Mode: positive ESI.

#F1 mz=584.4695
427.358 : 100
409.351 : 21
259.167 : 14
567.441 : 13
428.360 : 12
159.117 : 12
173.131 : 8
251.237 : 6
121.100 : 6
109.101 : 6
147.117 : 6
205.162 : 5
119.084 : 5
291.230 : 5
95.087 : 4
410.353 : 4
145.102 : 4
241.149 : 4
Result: Losses from the precursor: NH3 to 567.441. Ranked ion formulas (unconfirmed): C37H62NO4+ (score 0.58, explains 93%). Top candidate: [M+NH4]+ of C37H58O4. Assuming C37H62NO4+: fragments: 567.441 C37H59O4+, 427.358 C29H47O2+, 291.230 C19H31O2+, 259.167 C17H23O2+, 251.237 C17H31O+, 173.131 C13H17+, 159.117 C12H15+, 147.117 C11H15+, 119.084 C9H11+, 109.101 C8H13+, 95.087 C7H11+. It comes off at 17.2 min.

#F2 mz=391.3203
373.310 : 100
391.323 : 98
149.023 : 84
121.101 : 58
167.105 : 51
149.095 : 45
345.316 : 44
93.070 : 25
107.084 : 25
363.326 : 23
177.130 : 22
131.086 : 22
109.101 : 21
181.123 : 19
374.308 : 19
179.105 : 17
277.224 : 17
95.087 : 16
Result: Losses from the precursor: H2O to 373.310, CO to 363.326, CH2O2 to 345.316. By mass alone: 131.086 C10H11+, 109.101 C8H13+. It comes off at 17.2 min.

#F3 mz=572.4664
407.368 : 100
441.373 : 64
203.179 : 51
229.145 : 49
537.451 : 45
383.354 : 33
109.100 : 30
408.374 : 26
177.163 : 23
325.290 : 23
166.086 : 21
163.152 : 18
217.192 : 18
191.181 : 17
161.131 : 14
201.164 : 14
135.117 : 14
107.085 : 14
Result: Best ion formula, uncertain: C36H62NO4+. A better scan would help confirm this. It comes off at 17.2 min.
Fragment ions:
  441.373: C30H49O2+
  407.368: C30H47+
  325.290: C24H37+
  229.145: C12H21O4+
  217.192: C16H25+
  203.179: C15H23+
  201.164: C15H21+
  191.181: C14H23+
  177.163: C13H21+
  166.086: C9H12NO2+
  135.117: C10H15+
  109.100: C8H13+
  107.085: C8H11+

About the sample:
Organism or sample type: Euphorbia milii
Mass spectrometer: Maxis II q-TOF
Preparation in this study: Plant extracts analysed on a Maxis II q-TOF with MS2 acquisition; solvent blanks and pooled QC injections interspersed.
Dataset: Various plant parts
Keywords: Euphorbia, LC-MS
